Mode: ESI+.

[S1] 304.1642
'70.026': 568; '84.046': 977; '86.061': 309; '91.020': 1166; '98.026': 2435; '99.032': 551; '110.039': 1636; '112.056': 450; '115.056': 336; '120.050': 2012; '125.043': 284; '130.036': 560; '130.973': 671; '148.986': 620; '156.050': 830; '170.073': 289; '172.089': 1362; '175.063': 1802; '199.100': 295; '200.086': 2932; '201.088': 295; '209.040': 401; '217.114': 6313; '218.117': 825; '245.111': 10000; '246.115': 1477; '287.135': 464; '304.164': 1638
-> Reads as magnesium adduct ion (MgC14H29O3Cl+). A better scan would help confirm this. (p = 0.89). Eluted at 61 s.

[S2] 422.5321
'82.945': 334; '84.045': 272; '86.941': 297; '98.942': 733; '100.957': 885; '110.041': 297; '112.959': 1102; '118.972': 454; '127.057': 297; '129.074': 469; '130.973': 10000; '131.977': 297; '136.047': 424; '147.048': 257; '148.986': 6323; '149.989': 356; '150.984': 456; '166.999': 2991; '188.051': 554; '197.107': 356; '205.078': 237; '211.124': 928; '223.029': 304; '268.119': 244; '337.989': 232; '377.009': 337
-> Likely inorganic or metal-containing ion. (p = 0.80). Eluted at 42 s.

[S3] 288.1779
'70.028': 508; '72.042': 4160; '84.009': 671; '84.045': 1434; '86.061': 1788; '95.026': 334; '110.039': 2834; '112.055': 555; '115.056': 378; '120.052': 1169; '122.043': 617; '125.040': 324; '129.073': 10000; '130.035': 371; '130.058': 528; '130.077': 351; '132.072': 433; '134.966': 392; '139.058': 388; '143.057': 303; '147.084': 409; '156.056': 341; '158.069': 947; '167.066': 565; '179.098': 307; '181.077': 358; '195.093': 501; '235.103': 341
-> Reads as magnesium adduct ion (MgC13H28O5+). (p = 0.64). Eluted at 143 s.

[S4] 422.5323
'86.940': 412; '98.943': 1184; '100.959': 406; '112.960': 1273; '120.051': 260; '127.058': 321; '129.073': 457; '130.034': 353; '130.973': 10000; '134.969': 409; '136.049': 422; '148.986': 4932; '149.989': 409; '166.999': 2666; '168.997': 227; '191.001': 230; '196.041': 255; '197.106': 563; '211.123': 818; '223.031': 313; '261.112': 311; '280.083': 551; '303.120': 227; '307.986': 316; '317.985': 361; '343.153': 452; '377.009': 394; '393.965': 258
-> Likely inorganic or metal-containing ion. (p = 0.80). Eluted at 112 s.

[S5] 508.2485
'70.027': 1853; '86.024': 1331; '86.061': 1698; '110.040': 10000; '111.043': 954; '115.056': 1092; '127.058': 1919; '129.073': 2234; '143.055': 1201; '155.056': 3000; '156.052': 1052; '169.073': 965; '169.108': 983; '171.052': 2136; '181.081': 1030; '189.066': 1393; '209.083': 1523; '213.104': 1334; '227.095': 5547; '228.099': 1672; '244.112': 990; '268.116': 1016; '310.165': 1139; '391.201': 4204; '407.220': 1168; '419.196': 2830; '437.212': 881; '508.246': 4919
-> By mass alone: 169.108 C7H13N4O+, 86.061 C4H8NO+, 86.024 C3H4NO2+. Eluted at 137 s.

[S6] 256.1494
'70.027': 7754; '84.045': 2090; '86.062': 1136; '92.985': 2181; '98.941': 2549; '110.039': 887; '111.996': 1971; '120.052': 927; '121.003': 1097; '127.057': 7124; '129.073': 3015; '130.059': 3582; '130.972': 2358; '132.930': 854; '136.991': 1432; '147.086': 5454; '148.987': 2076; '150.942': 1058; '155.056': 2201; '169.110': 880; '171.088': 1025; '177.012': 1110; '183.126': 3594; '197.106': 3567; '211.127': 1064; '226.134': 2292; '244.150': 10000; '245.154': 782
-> Mass differences fit CH3NO to 211.127. Eluted at 64 s.

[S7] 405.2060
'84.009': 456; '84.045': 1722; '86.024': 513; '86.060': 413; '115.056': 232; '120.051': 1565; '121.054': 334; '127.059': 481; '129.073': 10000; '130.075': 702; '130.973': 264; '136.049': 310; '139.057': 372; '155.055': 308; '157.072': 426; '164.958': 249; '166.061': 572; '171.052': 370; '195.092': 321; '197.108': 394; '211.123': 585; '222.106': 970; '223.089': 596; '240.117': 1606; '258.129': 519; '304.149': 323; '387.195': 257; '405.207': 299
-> Reads as magnesium adduct ion (MgC14H34N2O8Na+). (p = 0.58). Eluted at 133 s.

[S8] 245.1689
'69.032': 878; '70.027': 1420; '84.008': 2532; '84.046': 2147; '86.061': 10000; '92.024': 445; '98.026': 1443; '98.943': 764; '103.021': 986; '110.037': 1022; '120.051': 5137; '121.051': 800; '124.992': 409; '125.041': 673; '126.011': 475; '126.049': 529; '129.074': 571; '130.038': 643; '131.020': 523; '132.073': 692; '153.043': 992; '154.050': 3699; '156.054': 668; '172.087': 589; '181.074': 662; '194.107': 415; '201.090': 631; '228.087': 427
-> No annotation. Eluted at 140 s.

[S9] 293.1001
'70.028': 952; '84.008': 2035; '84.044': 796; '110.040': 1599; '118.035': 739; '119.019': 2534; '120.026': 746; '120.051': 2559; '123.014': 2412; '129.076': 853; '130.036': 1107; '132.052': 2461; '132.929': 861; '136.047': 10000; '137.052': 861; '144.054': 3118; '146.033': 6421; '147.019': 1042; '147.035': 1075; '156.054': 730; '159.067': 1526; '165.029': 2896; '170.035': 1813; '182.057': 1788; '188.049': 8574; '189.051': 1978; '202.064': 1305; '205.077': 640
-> By mass alone: 159.067 C8H7N4+, 84.008 C3H2NO2+. Eluted at 70 s.

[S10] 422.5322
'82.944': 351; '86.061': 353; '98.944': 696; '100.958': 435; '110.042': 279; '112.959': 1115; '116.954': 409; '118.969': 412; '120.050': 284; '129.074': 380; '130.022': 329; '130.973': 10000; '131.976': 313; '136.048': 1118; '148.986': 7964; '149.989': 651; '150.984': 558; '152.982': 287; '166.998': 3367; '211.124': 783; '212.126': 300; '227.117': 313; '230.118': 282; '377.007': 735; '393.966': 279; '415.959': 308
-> Likely inorganic or metal-containing ion. (p = 0.80). Eluted at 79 s.

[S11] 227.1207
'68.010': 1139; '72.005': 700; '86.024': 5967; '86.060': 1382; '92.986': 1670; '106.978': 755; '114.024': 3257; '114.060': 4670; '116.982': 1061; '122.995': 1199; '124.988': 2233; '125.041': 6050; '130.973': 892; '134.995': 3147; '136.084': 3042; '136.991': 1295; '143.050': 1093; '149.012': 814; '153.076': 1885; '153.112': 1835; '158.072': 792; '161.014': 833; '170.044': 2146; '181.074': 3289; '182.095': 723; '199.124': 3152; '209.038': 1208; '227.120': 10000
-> By mass alone: 86.060 C4H8NO+. Eluted at 121 s.

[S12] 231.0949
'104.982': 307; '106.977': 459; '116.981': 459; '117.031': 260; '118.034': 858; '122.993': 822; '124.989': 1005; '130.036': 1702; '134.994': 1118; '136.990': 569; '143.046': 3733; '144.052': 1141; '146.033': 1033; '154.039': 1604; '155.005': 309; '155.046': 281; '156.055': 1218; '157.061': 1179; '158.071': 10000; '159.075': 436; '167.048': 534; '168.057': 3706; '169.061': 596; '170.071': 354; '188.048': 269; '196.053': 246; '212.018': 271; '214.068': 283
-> By mass alone: 157.061 C6H9N2O3+. Eluted at 98 s.

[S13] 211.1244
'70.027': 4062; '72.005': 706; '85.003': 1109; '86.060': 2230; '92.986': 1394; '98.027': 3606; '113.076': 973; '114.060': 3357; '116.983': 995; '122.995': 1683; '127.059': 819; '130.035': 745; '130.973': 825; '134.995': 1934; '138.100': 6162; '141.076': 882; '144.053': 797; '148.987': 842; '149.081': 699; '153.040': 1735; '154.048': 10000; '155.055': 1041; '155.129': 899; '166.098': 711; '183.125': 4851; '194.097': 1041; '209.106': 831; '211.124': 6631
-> Mass differences fit NH3 to 194.097. Eluted at 45 s.

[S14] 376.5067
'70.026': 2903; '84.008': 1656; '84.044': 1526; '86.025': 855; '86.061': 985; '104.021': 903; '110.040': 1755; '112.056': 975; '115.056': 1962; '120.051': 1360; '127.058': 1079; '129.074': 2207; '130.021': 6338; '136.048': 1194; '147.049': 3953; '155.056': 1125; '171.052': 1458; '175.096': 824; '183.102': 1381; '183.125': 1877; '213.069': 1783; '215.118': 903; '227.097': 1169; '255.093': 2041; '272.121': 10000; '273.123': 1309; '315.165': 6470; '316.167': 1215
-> Likely inorganic or metal-containing ion. A better scan would help confirm this. (p = 0.70). Eluted at 145 s.

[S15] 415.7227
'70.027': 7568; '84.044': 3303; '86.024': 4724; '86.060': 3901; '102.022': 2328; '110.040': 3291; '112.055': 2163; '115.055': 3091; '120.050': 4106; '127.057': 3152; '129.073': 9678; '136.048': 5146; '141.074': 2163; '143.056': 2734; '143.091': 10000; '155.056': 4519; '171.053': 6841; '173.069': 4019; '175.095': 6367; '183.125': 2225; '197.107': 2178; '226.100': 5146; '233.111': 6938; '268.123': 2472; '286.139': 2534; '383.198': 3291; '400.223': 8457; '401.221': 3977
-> By mass alone: 86.060 C4H8NO+, 86.024 C3H4NO2+, 84.044 C4H6NO+. Commonly read as 84.044 (glutamate or glutamine fragment), though other structures fit. Eluted at 146 s.

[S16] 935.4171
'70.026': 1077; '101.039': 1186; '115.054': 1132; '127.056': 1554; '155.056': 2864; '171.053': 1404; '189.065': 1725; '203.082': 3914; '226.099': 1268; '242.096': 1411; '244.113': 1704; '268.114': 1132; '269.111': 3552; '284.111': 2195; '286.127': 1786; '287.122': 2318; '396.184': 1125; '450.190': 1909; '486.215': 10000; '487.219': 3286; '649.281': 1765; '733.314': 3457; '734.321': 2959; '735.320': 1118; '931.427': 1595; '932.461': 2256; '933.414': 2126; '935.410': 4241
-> By mass alone: 115.054 C9H7+, 101.039 C8H5+. Eluted at 148 s.

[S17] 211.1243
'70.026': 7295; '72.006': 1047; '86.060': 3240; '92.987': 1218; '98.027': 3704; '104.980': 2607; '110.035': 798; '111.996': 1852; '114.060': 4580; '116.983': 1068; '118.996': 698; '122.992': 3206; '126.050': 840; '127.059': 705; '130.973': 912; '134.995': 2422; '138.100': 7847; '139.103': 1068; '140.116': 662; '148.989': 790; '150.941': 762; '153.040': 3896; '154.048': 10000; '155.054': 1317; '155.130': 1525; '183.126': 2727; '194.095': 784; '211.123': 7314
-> Unknown. Eluted at 121 s.

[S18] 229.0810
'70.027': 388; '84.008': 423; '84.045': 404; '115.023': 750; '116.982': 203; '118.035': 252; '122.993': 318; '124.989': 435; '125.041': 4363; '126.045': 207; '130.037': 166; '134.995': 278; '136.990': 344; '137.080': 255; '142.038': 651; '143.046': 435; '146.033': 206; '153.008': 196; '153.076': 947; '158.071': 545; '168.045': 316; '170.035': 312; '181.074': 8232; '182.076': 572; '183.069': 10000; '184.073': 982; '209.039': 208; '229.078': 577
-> By mass alone: 153.076 C5H13O5+. Eluted at 145 s.

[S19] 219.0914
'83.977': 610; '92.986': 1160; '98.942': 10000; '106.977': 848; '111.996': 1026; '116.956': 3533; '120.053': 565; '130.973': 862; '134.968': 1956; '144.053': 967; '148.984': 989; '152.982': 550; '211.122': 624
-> Likely inorganic or metal-containing ion. (p = 0.80). Eluted at 108 s.

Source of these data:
Source given for the study: Skin microbe isolates
Instrument: impact HD
Preparation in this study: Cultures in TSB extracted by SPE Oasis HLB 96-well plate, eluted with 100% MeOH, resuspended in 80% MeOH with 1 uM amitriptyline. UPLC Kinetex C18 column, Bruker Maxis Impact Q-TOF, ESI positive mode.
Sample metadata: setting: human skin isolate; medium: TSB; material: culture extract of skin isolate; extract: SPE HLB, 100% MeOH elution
Dataset: Human Skin Microbiome Isolates
